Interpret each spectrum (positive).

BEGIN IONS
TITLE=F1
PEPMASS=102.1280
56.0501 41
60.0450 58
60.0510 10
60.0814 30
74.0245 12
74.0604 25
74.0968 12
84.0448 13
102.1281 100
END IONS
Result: The ion is C6H16N+. This scan alone may not settle the call. The spectrum may be mixed. Observed at 200 s. Collision energy 57.

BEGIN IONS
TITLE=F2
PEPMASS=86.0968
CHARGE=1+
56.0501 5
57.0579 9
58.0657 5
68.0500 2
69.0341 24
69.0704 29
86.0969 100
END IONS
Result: Likely formula C5H11N ([M+H]+, ion C5H12N+). Observed at 201 s. Collision energy 57.
Annotated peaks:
86.0969 precursor
69.0704 C5H9+ (loss of NH3)
58.0657 C3H8N+ (loss of C2H4)
56.0501 C3H6N+ (loss of C2H6)
Candidates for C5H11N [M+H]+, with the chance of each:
pentan-2-imine, CCCC(C)=N 0.15
Piperidine, C1CCNCC1 0.10
none of these 0.75

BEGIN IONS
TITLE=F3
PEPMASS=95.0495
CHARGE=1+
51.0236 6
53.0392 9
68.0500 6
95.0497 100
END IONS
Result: Likely formula C6H6O ([M+H]+, ion C6H7O+). Observed at 201 s. Collision energy 57.
Annotated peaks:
95.0497 precursor
53.0392 C4H5+ (loss of C2H2O)
51.0236 C4H3+ (loss of C2H4O)
Candidates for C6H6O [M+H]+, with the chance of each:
Phenol, Oc1ccccc1 0.29
bicyclo[2.2.0]hex-5-en-2-one, O=C1CC2C=CC12 0.10
none of these 0.61

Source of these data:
Acquired on: Thermo Q Exactive HF hybrid Orbitrap
Preparation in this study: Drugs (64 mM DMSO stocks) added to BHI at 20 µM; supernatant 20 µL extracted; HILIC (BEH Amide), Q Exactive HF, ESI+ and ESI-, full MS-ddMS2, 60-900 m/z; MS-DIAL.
Material: bacterial growth medium
Dose: 20 µM
Run type: medium control
Treatment: Acebutololhydrochloride
Medium: Brain Heart Infusion
Dataset: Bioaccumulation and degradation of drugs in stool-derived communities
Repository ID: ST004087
